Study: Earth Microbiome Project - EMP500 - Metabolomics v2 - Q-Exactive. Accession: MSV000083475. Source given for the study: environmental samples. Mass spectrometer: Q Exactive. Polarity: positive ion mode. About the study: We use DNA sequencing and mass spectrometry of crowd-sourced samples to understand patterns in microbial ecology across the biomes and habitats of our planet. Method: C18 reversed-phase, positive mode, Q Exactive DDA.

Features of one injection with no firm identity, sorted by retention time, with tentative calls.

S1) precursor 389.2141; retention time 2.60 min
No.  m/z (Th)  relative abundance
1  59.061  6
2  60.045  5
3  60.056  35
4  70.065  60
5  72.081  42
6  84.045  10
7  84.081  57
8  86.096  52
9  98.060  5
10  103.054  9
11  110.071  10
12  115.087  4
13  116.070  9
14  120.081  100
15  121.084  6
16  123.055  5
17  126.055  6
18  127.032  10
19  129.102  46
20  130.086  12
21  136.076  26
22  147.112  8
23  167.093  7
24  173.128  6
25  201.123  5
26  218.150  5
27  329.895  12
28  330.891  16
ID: Low-mass fragments fit 173.128 C8H17N2O2+, 147.112 C6H15N2O2+, 136.076 C8H10NO+, 130.086 C6H12NO2+, 129.102 C6H13N2O+, 126.055 C6H8NO2+, 120.081 C8H10N+, 116.070 C5H10NO2+, 110.071 C5H8N3+, 103.054 C8H7+, 86.096 C5H12N+, 84.081 C5H10N+, 84.045 C4H6NO+, 72.081 C4H10N+, 70.065 C4H8N+, 59.061 C2H7N2+. Often a marker: 136.076 (tyrosine immonium), 120.081 (phenylalanine immonium), 86.096 (leucine or isoleucine immonium); isomers are possible. Ranked ion formulas (unconfirmed): C15H29N6O6+ (score 0.20, explains 89%).

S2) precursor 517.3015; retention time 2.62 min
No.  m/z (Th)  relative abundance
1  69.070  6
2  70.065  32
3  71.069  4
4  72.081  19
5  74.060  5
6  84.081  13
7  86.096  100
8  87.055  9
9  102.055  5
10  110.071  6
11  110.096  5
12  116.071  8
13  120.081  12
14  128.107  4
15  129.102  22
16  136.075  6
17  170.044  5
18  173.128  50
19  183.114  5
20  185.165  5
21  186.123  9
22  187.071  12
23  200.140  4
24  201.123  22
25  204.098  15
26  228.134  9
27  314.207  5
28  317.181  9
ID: Low-mass fragments fit 173.128 C8H17N2O2+, 136.075 C8H10NO+, 129.102 C6H13N2O+, 120.081 C8H10N+, 116.071 C5H10NO2+, 110.071 C5H8N3+, 87.055 C3H7N2O+, 86.096 C5H12N+, 84.081 C5H10N+, 72.081 C4H10N+, 70.065 C4H8N+, 69.070 C5H9+. Often a marker: 86.096 (leucine or isoleucine immonium), 70.065 (proline immonium); isomers are possible. Ranked ion formulas (unconfirmed): C27H41N4O6+ (score 0.24, explains 97%).

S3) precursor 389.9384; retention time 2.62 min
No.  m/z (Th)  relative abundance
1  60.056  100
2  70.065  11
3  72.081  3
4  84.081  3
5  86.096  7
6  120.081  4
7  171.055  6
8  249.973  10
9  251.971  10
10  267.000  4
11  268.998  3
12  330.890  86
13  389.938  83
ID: Low-mass fragments fit 86.096 C5H12N+, 70.065 C4H8N+.

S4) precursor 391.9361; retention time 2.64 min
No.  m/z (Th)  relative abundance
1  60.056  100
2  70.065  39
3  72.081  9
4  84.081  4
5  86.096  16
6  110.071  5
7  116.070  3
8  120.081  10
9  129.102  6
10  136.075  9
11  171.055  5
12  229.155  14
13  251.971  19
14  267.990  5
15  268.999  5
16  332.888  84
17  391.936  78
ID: Low-mass fragments fit 136.075 C8H10NO+, 129.102 C6H13N2O+, 120.081 C8H10N+, 86.096 C5H12N+, 72.081 C4H10N+, 70.065 C4H8N+. Often a marker: 86.096 (leucine or isoleucine immonium), 70.065 (proline immonium); isomers are possible.

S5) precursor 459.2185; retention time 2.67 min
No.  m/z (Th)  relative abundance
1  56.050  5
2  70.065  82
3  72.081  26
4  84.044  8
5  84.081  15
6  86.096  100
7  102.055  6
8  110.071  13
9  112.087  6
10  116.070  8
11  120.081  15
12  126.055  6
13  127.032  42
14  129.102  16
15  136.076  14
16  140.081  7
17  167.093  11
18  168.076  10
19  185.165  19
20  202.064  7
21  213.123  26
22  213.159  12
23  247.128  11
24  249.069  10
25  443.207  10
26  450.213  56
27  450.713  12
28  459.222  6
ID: Low-mass fragments fit 168.076 C7H10N3O2+, 167.093 C7H11N4O+, 140.081 C6H10N3O+, 136.076 C8H10NO+, 120.081 C8H10N+, 116.070 C5H10NO2+, 112.087 C5H10N3+, 110.071 C5H8N3+, 102.055 C4H8NO2+, 86.096 C5H12N+, 84.081 C5H10N+, 84.044 C4H6NO+, 72.081 C4H10N+, 70.065 C4H8N+, 56.050 C3H6N+. Often a marker: 86.096 (leucine or isoleucine immonium), 84.081 (lysine or pipecolate immonium), 70.065 (proline immonium); isomers are possible.

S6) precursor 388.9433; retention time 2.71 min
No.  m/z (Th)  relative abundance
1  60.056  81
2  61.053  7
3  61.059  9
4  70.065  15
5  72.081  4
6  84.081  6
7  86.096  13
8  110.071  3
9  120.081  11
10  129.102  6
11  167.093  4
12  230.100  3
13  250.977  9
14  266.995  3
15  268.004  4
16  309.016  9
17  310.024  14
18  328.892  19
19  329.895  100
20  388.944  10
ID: Low-mass fragments fit 129.102 C6H13N2O+, 120.081 C8H10N+, 86.096 C5H12N+, 84.081 C5H10N+, 70.065 C4H8N+. Often a marker: 70.065 (proline immonium); isomers are possible. Ranked ion formulas (unconfirmed): C15H7BrClN4O2+ (score 0.24, explains 50%).

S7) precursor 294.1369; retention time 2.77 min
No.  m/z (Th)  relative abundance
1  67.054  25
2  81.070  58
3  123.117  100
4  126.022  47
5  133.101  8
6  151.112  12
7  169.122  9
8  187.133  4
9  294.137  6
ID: Likely formula C12H23NO5S ([M+H]+, ion C12H24NO5S+). Estimated probability 0.87.
Fragment ions: 67.054 C5H7+ | 81.070 C6H9+ | 123.117 C9H15+ loss of C3H9NO5S | 126.022 C2H8NO3S+ loss of C10H16O2 | 133.101 C10H13+ loss of C2H11NO5S | 151.112 C10H15O+ loss of C2H9NO4S | 169.122 C10H17O2+ loss of C2H7NO3S | 187.133 C10H19O3+ loss of C2H5NO2S | 294.137 C12H24NO5S+ precursor

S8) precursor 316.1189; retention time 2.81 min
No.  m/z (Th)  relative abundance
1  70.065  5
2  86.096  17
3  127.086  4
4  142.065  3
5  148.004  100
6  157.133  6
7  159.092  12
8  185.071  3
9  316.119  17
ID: Tentative composition C12H23NNaO5S+. Estimated probability 0.66.
Fragment ions: 70.065 C4H8N+ | 86.096 C5H12N+ | 316.119 C12H23NNaO5S+ precursor

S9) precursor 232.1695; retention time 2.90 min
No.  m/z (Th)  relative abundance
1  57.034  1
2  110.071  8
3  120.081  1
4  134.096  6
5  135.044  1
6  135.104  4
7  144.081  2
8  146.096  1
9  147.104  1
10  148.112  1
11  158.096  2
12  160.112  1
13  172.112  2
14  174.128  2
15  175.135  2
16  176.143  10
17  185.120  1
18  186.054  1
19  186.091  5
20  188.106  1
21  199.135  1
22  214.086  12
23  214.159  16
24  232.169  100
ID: Likely formula C15H21NO ([M+H]+, ion C15H22NO+). Estimated probability 0.74.
Fragment ions: 57.034 C3H5O+ loss of C12H17N | 120.081 C8H10N+ loss of C7H12O | 134.096 C9H12N+ loss of C6H10O | 135.104 C9H13N+• | 144.081 C10H10N+ loss of C5H12O | 146.096 C10H12N+ loss of C5H10O | 148.112 C10H14N+ loss of C5H8O | 158.096 C11H12N+ loss of C4H10O | 160.112 C11H14N+ loss of C4H8O | 172.112 C12H14N+ loss of C3H8O | 174.128 C12H16N+ loss of C3H6O | 175.135 C12H17N+• | 176.143 C12H18N+ loss of C3H4O | 214.159 C15H20N+ loss of H2O | 232.169 C15H22NO+ precursor

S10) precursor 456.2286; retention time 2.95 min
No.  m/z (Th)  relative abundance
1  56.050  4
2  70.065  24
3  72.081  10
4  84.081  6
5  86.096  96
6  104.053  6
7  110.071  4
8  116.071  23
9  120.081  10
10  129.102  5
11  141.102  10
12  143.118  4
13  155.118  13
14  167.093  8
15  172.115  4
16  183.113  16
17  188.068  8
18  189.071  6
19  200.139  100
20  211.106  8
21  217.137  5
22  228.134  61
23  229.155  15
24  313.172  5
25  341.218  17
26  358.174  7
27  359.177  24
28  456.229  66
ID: Likely formula C22H32N4O5 ([M+Na]+, ion C22H32N4NaO5+). What was isolated is the M+1 isotope of that ion. Estimated probability 0.74.

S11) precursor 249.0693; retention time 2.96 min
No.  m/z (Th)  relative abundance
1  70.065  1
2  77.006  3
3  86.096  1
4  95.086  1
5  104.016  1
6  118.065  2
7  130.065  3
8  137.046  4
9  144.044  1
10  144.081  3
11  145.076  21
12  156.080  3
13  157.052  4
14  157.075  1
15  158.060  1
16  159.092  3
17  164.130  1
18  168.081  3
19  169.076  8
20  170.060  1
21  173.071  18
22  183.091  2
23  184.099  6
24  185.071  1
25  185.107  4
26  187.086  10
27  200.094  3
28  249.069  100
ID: Likely formula C12H12N2O2S ([M+H]+, ion C12H13N2O2S+). Estimated probability 0.79.
Fragment ions: 70.065 C4H8N+ loss of C8H5NO2S | 77.006 C2H5OS+ loss of C10H8N2O | 104.016 C3H6NOS+ loss of C9H7NO | 118.065 C8H8N+ loss of C4H5NO2S | 130.065 C9H8N+ loss of C3H5NO2S | 144.044 C9H6NO+ loss of C3H7NOS | 144.081 C10H10N+ loss of C2H3NO2S | 145.076 C9H9N2+ loss of C3H4O2S | 156.080 C11H10N+ loss of CH3NO2S | 157.052 C10H7NO+• | 157.075 C10H9N2+ loss of C2H4O2S | 158.060 C10H8NO+ loss of C2H5NOS | 159.092 C10H11N2+ loss of C2H2O2S | 168.081 C12H10N+ loss of H3NO2S | 169.076 C11H9N2+ loss of CH4O2S | 170.060 C11H8NO+ loss of CH5NOS | 173.071 C10H9N2O+ loss of C2H4OS | 183.091 C12H11N2+ loss of H2O2S | 184.099 C12H12N2+• | 185.107 C12H13N2+ loss of O2S | 187.086 C11H11N2O+ loss of CH2OS | 200.094 C12H12N2O+• | 249.069 C12H13N2O2S+ precursor
Possible structures for C12H12N2O2S [M+H]+ (probability): O=S1(=O)CCNC=C1c1c[nH]c2ccccc12 (in silico), p=0.07 | O=S1(=O)C=C(c2c[nH]c3ccccc23)NCC1 (in silico), p=0.04 | not listed, p=0.89

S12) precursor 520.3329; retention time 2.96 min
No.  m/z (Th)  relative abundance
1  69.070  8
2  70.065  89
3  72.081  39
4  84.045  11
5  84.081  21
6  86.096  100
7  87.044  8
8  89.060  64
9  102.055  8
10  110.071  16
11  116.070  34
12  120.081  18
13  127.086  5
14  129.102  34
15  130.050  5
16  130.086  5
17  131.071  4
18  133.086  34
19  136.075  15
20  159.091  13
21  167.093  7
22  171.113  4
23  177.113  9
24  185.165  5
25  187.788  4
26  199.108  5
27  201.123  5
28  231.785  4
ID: Tentative composition C22H50NO12+. Likely class: Organooxygen compounds. Estimated probability 0.81.
Fragment ions: 69.070 C5H9+ | 87.044 C4H7O2+ | 89.060 C4H9O2+ | 131.071 C6H11O3+ | 133.086 C6H13O3+ | 177.113 C8H17O4+

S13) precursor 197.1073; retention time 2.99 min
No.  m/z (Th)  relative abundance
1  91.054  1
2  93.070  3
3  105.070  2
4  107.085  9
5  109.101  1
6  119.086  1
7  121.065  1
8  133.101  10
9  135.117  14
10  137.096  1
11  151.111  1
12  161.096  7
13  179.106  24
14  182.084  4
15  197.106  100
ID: Low-mass fragments fit 135.117 C10H15+, 133.101 C10H13+, 107.085 C8H11+, 105.070 C8H9+, 93.070 C7H9+.

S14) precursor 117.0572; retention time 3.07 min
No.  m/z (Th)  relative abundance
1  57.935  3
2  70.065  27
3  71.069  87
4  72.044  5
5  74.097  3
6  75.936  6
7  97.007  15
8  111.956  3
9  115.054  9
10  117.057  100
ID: No confident match or formula.

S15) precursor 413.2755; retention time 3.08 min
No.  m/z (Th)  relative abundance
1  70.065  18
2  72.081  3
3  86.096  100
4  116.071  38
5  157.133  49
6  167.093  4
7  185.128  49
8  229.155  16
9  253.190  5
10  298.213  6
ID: [M+H]+ of C20H36N4O5; a weak lead is CCC(C)C(N)C(=O)NC(CC(C)C)C(=O)NC(C)C(=O)N1CCCC1C(=O)O or something close to it. Likely class: Polypeptides. Estimated probability 0.52.
Fragment ions: 70.065 C4H8N+ | 86.096 C5H12N+ | 116.071 C5H10NO2+ | 157.133 C8H17N2O+ | 167.093 C7H11N4O+ | 185.128 C9H17N2O2+ | 229.155 C11H21N2O3+ loss of C9H16N2O2 | 253.190 C14H25N2O2+ loss of C6H12N2O3 | 298.213 C15H28N3O3+ loss of C5H9NO2

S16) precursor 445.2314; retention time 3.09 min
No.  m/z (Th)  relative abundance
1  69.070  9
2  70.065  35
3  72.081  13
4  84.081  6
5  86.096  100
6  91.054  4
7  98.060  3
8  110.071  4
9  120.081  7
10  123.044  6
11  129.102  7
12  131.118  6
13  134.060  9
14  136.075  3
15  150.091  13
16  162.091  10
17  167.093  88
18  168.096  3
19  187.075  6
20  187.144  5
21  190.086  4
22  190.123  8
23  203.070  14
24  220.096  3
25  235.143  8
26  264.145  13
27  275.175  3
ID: Low-mass fragments fit 167.093 C7H11N4O+, 150.091 C9H12NO+, 131.118 C6H15N2O+, 123.044 C7H7O2+, 120.081 C8H10N+, 86.096 C5H12N+, 84.081 C5H10N+, 72.081 C4H10N+, 70.065 C4H8N+, 69.070 C5H9+. Often a marker: 86.096 (leucine or isoleucine immonium), 70.065 (proline immonium); isomers are possible.

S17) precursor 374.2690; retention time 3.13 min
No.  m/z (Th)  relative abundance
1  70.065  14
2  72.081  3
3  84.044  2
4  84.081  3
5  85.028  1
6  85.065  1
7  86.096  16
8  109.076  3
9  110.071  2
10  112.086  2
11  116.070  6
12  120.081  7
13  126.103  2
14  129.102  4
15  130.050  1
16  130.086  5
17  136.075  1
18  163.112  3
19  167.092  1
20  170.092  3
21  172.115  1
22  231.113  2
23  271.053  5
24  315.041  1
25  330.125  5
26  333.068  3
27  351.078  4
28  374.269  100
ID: Low-mass fragments fit 167.092 C7H11N4O+, 163.112 C11H15O+, 136.075 C8H10NO+, 130.086 C6H12NO2+, 130.050 C5H8NO3+, 129.102 C6H13N2O+, 126.103 C6H12N3+, 120.081 C8H10N+, 116.070 C5H10NO2+, 112.086 C5H10N3+, 110.071 C5H8N3+, 109.076 C6H9N2+, 86.096 C5H12N+, 85.065 C5H9O+, 85.028 C4H5O2+, 84.081 C5H10N+, 84.044 C4H6NO+, 72.081 C4H10N+, 70.065 C4H8N+. Often a marker: 120.081 (phenylalanine immonium), 86.096 (leucine or isoleucine immonium), 84.081 (lysine or pipecolate immonium); isomers are possible. Ranked ion formulas (unconfirmed): C23H36NO3+ (score 0.48, explains 54%).

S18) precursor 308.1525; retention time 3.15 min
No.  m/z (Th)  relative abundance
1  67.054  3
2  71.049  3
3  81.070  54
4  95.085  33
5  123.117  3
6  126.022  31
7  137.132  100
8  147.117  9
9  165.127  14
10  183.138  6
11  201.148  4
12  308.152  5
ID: A weak lead: FA 11:1;O amide of taurine, C13H25NO5S, [M+H]+. Estimated probability 0.52.
Fragment ions: 81.070 C6H9+ | 95.085 C7H11+ | 126.022 C2H8NO3S+ loss of C11H18O2 | 137.132 C10H17+ loss of C3H9NO5S | 147.117 C11H15+ loss of C2H11NO5S | 165.127 C11H17O+ loss of C2H9NO4S | 183.138 C11H19O2+ loss of C2H7NO3S | 201.148 C11H21O3+ loss of C2H5NO2S | 308.152 C13H26NO5S+ precursor

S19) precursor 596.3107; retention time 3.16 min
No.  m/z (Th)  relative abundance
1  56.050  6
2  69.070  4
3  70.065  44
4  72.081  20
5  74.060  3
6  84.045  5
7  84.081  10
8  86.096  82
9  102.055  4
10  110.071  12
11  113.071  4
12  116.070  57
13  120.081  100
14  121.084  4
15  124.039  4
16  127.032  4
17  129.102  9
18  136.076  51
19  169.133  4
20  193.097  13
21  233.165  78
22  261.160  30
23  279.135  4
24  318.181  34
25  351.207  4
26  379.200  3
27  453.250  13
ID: Low-mass fragments fit 136.076 C8H10NO+, 129.102 C6H13N2O+, 120.081 C8H10N+, 116.070 C5H10NO2+, 110.071 C5H8N3+, 86.096 C5H12N+, 84.081 C5H10N+, 84.045 C4H6NO+, 72.081 C4H10N+, 70.065 C4H8N+, 56.050 C3H6N+. Often a marker: 136.076 (tyrosine immonium), 120.081 (phenylalanine immonium), 86.096 (leucine or isoleucine immonium); isomers are possible. Ranked ion formulas (unconfirmed): C36H42N3O5+ (score 0.12, explains 98%).
